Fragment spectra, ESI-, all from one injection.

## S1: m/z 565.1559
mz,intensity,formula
93.0333,4,
119.0489,18,
121.0283,2,
125.0229,11,
143.0491,2,
145.0283,2,
149.0236,4,
151.0026,13,
155.0345,2,
163.0028,4,
165.0184,9,C8H5O4-
167.0340,8,C8H7O4-
175.0025,4,
187.0393,2,
191.0354,2,
193.0134,52,C9H5O5-
205.0123,2,
207.0299,2,
219.0296,8,C11H7O5-
223.0242,7,C10H7O6-
269.0812,4,C16H13O4-
271.0614,16,C15H11O5-
283.0601,6,
285.0767,1,
313.0717,100,C17H13O6-
325.0718,4,
343.0818,22,C18H15O7-
355.0844,1,
Annotation?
[M-H]- of C26H30O14; a weak lead is O=C1CC(c2ccc(OC3OCC(O)(CO)C3O)cc2)Oc2cc(O)c(C3OC(CO)C(O)C(O)C3O)c(O)c21 or something close to it.

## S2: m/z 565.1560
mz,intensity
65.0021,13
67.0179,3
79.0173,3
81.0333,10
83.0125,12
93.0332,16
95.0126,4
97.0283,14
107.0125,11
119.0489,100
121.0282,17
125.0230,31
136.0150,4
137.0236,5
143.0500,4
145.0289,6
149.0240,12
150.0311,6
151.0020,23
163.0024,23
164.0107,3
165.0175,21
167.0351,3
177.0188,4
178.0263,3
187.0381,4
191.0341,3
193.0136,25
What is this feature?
C26H29O14-; most likely C26H30O14 as [M-H]-. No structure assigned.

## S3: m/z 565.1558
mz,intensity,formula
93.0332,3,
107.0121,2,
119.0487,18,
125.0229,8,
145.0286,2,
149.0235,3,
151.0024,9,
163.0024,3,
165.0179,9,
167.0335,4,
193.0133,45,C9H5O5-
219.0298,2,
223.0233,9,
241.0866,2,
271.0616,18,C15H11O5-
283.0618,3,
313.0303,3,
313.0715,100,C17H13O6-
313.1021,2,
319.9312,2,
325.0733,2,
343.0821,23,C18H15O7-
Which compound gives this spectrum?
[M-H]- of C26H30O14; a weak lead is O=C1CC(c2ccc(OC3OCC(O)(CO)C3O)cc2)Oc2cc(O)c(C3OC(CO)C(O)C(O)C3O)c(O)c21 or something close to it. Class: Flavonoids.

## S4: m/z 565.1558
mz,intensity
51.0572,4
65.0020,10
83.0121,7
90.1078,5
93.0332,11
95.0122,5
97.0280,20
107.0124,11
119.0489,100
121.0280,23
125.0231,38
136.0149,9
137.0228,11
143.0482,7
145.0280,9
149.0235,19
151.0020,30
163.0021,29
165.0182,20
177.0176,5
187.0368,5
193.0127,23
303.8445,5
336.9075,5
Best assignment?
C26H29O14-; most likely C26H30O14 as [M-H]-. No structure assigned.

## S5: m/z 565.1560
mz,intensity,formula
101.0991,3,
119.0487,19,
125.0229,6,
125.9157,3,
163.0032,4,
165.0177,7,
167.0345,5,C8H7O4-
193.0131,51,
205.0121,4,
219.0297,5,C11H7O5-
269.0829,4,
271.0603,21,C15H11O5-
283.0629,5,
313.0716,100,C17H13O6-
325.0711,3,
343.0818,18,C18H15O7-
381.8360,3,
479.0328,3,
532.6761,3,
What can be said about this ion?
[M-H]- of C26H30O14; a weak lead is O=C1CC(c2ccc(OC3OCC(O)(CO)C3O)cc2)Oc2cc(O)c(C3OC(CO)C(O)C(O)C3O)c(O)c21 or something close to it. Class: Flavonoids.

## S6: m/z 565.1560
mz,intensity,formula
193.0135,7,C9H5O5-
215.1105,13,
271.0605,3,
273.2828,2,
304.2784,3,
313.0717,100,C17H13O6-
343.0827,22,C18H15O7-
445.1140,2,
546.8824,1,
Best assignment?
[M-H]- of C26H30O14; a weak lead is O=C1CC(c2ccc(OC3OCC(O)(CO)C3O)cc2)Oc2cc(O)c(C3OC(CO)C(O)C(O)C3O)c(O)c21 or something close to it.
Chance of each structure for C26H30O14 [M-H]-: O=C1CC(c2ccc(O)cc2)Oc2cc(O)c(C3OC(COC4OCC(O)(CO)C4O)C(O)C(O)C3O)c(O)c21, p=16% | O=C1CC(c2ccc(OC3OCC(O)(CO)C3O)cc2)Oc2cc(O)c(C3OC(CO)C(O)C(O)C3O)c(O)c21, p=8% | O=C1CC(c2ccc(O)cc2)Oc2c1c(O)c(C1OCC(O)C(O)C1O)c(O)c2C1OC(CO)C(O)C(O)C1O, p=3% | O=C1CC(c2ccc(O)cc2)Oc2cc(O)c(C3OC(CO)C(O)C(O)C3OC3OCC(O)C(O)C3O)c(O)c21, p=3% | O=C1CC(c2ccc(O)cc2)Oc2cc(O)c(C3OC(CO)C(O)C(O)C3OC3OCC(O)(CO)C3O)c(O)c21 (in silico), p=3% | other, p=67%

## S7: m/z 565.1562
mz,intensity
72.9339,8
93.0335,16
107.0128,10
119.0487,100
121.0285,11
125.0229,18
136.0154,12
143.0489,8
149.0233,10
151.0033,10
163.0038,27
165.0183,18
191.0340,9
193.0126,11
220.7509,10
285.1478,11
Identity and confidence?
C26H29O14-; most likely C26H30O14 as [M-H]-. No structure assigned.

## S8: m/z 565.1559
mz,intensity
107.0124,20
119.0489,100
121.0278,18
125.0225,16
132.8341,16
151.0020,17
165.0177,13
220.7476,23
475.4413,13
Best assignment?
Composition C26H29O14-; not identified further. A better scan would help confirm this.

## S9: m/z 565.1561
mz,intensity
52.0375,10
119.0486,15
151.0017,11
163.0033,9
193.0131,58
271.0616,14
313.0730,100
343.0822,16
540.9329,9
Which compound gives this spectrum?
Composition C26H29O14-; not identified further.

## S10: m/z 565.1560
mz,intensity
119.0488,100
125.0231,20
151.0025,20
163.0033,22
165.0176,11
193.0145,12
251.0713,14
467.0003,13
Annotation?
C26H29O14-; most likely C26H30O14 as [M-H]-. No structure assigned.

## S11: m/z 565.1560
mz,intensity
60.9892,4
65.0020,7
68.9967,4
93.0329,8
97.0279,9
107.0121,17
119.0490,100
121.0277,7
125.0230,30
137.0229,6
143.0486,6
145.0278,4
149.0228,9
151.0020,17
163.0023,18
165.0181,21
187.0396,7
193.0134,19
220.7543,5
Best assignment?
C26H29O14-; most likely C26H30O14 as [M-H]-. No structure assigned.

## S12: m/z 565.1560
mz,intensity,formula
59.8870,3,
119.0491,16,
125.0234,6,
149.0230,3,
151.0024,6,
163.0027,3,
165.0183,10,
167.0341,4,C8H7O4-
193.0133,42,C9H5O5-
220.7505,4,
223.0251,4,C10H7O6-
269.0821,4,
271.0621,11,C15H11O5-
308.0572,3,
313.0716,100,C17H13O6-
343.0813,17,C18H15O7-
Which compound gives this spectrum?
[M-H]- of C26H30O14; a weak lead is O=C1CC(c2ccc(OC3OCC(O)(CO)C3O)cc2)Oc2cc(O)c(C3OC(CO)C(O)C(O)C3O)c(O)c21 or something close to it. Class: Flavonoids.

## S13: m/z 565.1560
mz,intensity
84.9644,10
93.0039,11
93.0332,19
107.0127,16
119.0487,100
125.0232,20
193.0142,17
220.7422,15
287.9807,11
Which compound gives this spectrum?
Composition C26H29O14-; not identified further. A better scan would help confirm this. Much of the strong signal is not assigned to this ion.

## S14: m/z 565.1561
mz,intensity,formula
117.9680,6,
119.0485,8,
151.0023,8,
159.0323,7,
193.0138,49,C9H5O5-
223.0258,6,
234.0089,6,
265.7531,7,
287.2677,6,
313.0716,100,C17H13O6-
337.2063,6,
343.0804,13,
398.7013,7,
508.1544,7,
What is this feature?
[M-H]- of C26H30O14; a weak lead is O=C1CC(c2ccc(OC3OCC(O)(CO)C3O)cc2)Oc2cc(O)c(C3OC(CO)C(O)C(O)C3O)c(O)c21 or something close to it. Class: Flavonoids.

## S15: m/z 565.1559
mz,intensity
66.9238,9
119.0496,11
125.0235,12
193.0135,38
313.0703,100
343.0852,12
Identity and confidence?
Composition C26H29O14-; not identified further.

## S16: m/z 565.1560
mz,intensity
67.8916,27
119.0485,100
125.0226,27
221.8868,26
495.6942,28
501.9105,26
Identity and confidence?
Ion formula probably C26H29O14-. Much of the strong signal is not assigned to this ion.

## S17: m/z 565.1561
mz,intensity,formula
77.0061,9,
92.9860,7,
193.0135,10,C9H5O5-
215.1146,68,
304.2883,10,
313.0715,100,C17H13O6-
343.0839,14,
349.2752,8,
413.1675,8,
Which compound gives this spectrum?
[M-H]- of C26H30O14; a weak lead is O=C1CC(c2ccc(OC3OCC(O)(CO)C3O)cc2)Oc2cc(O)c(C3OC(CO)C(O)C(O)C3O)c(O)c21 or something close to it. Class: Flavonoids. A better scan would help confirm this.

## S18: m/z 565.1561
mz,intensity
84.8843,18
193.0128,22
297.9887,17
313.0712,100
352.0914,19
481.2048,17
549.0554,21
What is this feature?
Composition C26H29O14-; not identified further. A better scan would help confirm this.

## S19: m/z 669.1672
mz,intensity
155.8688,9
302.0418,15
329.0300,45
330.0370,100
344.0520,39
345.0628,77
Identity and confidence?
C29H33O18-; most likely C29H34O18 as [M-H]-. No structure assigned.
